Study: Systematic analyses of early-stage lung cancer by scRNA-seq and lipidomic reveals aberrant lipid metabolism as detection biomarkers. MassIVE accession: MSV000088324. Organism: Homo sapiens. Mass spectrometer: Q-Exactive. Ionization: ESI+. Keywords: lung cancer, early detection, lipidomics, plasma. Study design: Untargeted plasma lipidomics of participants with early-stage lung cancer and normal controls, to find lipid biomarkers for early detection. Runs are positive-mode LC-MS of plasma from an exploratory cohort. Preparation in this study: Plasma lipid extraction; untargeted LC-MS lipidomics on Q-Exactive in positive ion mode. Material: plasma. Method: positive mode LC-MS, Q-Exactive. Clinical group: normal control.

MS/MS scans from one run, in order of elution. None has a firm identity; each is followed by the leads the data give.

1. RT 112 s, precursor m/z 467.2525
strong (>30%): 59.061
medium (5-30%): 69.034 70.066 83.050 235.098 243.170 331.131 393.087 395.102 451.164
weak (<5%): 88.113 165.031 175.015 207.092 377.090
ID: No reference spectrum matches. Formula: undetermined. Low-mass fragments fit 70.066 C4H8N+, 59.061 C2H7N2+.

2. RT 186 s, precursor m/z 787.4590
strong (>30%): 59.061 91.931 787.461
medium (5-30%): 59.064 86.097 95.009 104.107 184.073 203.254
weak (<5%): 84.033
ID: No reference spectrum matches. Formula: undetermined. Low-mass fragments fit 104.107 C5H14NO+, 86.097 C5H12N+, 59.061 C2H7N2+. Commonly read as 104.107 (choline), though other structures fit.

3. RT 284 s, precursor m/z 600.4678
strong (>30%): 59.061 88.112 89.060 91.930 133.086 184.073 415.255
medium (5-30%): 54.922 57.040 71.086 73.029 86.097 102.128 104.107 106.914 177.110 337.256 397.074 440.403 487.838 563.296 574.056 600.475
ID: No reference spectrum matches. Formula: undetermined. Low-mass fragments fit 104.107 C5H14NO+, 102.128 C6H16N+, 89.060 C4H9O2+, 88.112 C5H14N+, 86.097 C5H12N+, 73.029 C3H5O2+, 71.086 C5H11+, 59.061 C2H7N2+. Commonly read as 89.060 (polyethylene glycol unit), though other structures fit.

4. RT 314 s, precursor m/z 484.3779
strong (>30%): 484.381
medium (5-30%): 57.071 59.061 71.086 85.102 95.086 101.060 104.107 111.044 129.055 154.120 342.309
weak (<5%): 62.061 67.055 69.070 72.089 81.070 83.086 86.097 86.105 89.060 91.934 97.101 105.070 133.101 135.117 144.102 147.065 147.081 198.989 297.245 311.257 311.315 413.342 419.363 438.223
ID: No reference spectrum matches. Formula: undetermined. Low-mass fragments fit 133.101 C10H13+, 105.070 C8H9+, 104.107 C5H14NO+, 97.101 C7H13+, 95.086 C7H11+, 89.060 C4H9O2+, 86.097 C5H12N+, 85.102 C6H13+, 83.086 C6H11+, 81.070 C6H9+, 71.086 C5H11+, 69.070 C5H9+, 67.055 C5H7+, 62.061 C2H8NO+, 59.061 C2H7N2+, 57.071 C4H9+. Commonly read as 104.107 (choline), though other structures fit.

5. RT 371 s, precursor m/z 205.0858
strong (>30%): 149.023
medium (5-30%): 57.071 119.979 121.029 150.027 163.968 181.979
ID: [M+H-H2O]+ of C12H14O4; a weak lead is Monobutyl phthalate, CCCCOC(=O)c1ccccc1C(=O)O or something close to it. Likely class: Benzene and substituted derivatives.
Assigned peaks: 149.023 = C8H5O3+; 121.029 = C7H5O2+; 57.071 = C4H9+
Candidates for C12H14O4 [M+H-H2O]+, with the chance of each: 0.21 Monobutyl phthalate, CCCCOC(=O)c1ccccc1C(=O)O; 0.79 not listed

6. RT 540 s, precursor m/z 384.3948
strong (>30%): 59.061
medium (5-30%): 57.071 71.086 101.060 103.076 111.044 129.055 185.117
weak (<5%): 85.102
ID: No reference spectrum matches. Candidate ion formulas, none certain: C23H50N3O+, score 0.20. Low-mass fragments fit 71.086 C5H11+, 59.061 C2H7N2+, 57.071 C4H9+.

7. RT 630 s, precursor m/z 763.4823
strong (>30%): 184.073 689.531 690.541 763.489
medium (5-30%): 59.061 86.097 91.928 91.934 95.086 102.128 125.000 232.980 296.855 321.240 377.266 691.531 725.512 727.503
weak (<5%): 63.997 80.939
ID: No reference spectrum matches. Formula: undetermined. Low-mass fragments fit 102.128 C6H16N+, 95.086 C7H11+, 86.097 C5H12N+, 59.061 C2H7N2+.

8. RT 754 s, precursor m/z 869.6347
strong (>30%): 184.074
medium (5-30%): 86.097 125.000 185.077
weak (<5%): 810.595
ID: Tentatively the lipid PC 40:5;O (C48H86NO9P, [M+NH4]+).
Assigned peaks: 125.000 = C2H6O4P+; 86.097 = C5H12N+

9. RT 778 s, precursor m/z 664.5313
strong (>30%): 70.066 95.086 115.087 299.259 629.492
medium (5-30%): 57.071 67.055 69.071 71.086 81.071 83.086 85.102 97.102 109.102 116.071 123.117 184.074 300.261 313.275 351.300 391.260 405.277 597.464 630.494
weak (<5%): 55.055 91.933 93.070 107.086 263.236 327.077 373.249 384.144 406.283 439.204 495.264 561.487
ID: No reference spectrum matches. Formula: undetermined. Low-mass fragments fit 123.117 C9H15+, 116.071 C5H10NO2+, 115.087 C5H11N2O+, 109.102 C8H13+, 97.102 C7H13+, 95.086 C7H11+, 85.102 C6H13+, 83.086 C6H11+, 81.071 C6H9+, 71.086 C5H11+, 70.066 C4H8N+, 69.071 C5H9+, 67.055 C5H7+, 57.071 C4H9+. Commonly read as 70.066 (proline immonium), though other structures fit.

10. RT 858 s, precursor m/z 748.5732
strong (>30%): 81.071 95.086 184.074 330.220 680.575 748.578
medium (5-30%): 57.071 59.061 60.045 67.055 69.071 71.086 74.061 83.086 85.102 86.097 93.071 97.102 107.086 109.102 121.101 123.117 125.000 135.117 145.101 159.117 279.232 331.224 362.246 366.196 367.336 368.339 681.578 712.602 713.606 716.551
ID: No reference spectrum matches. Formula: undetermined. Neutral losses: HCl to 712.602. Low-mass fragments fit 123.117 C9H15+, 121.101 C9H13+, 109.102 C8H13+, 107.086 C8H11+, 97.102 C7H13+, 95.086 C7H11+, 93.071 C7H9+, 86.097 C5H12N+, 85.102 C6H13+, 83.086 C6H11+, 81.071 C6H9+, 74.061 C3H8NO+, 71.086 C5H11+, 69.071 C5H9+, 67.055 C5H7+, 60.045 C2H6NO+, 59.061 C2H7N2+, 57.071 C4H9+.

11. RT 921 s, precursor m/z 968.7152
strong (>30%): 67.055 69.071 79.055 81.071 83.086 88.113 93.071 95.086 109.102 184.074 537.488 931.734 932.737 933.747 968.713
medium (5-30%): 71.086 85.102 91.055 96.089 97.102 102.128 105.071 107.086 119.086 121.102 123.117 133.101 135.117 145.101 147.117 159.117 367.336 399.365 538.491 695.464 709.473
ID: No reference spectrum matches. Formula: undetermined. Low-mass fragments fit 159.117 C12H15+, 135.117 C10H15+, 123.117 C9H15+, 121.102 C9H13+, 119.086 C9H11+, 109.102 C8H13+, 107.086 C8H11+, 105.071 C8H9+, 102.128 C6H16N+, 97.102 C7H13+, 95.086 C7H11+, 93.071 C7H9+, 91.055 C7H7+, 88.113 C5H14N+, 85.102 C6H13+, 83.086 C6H11+, 81.071 C6H9+, 79.055 C6H7+, 71.086 C5H11+, 69.071 C5H9+, 67.055 C5H7+. Commonly read as 91.055 (benzyl or tropylium), though other structures fit.

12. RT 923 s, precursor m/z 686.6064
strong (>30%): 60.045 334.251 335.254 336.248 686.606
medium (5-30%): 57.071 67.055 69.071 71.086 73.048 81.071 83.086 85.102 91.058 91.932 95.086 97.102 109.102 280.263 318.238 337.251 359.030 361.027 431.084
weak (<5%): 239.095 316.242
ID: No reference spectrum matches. Formula: undetermined. Low-mass fragments fit 109.102 C8H13+, 97.102 C7H13+, 95.086 C7H11+, 85.102 C6H13+, 83.086 C6H11+, 81.071 C6H9+, 71.086 C5H11+, 69.071 C5H9+, 67.055 C5H7+, 60.045 C2H6NO+, 57.071 C4H9+.

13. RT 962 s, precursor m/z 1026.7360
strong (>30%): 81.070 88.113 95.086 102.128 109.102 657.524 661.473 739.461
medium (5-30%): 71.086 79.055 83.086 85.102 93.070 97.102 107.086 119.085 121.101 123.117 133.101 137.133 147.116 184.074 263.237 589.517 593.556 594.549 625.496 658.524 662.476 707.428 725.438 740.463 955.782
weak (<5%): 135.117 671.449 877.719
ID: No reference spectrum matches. Formula: undetermined. Low-mass fragments fit 137.133 C10H17+, 121.101 C9H13+, 109.102 C8H13+, 107.086 C8H11+, 102.128 C6H16N+, 97.102 C7H13+, 95.086 C7H11+, 93.070 C7H9+, 88.113 C5H14N+, 85.102 C6H13+, 83.086 C6H11+, 81.070 C6H9+, 79.055 C6H7+, 71.086 C5H11+.

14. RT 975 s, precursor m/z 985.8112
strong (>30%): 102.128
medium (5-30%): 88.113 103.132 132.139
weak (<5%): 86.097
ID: Best ion formula, uncertain: C63H110NaO6+. This ion alone may not settle the call. Some main peaks are unassigned, so the spectrum may be mixed.

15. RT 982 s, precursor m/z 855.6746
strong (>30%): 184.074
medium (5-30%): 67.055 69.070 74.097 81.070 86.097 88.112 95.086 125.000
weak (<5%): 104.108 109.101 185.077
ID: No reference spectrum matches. Formula: undetermined. Low-mass fragments fit 95.086 C7H11+, 88.112 C5H14N+, 86.097 C5H12N+, 81.070 C6H9+, 74.097 C4H12N+, 69.070 C5H9+, 67.055 C5H7+.
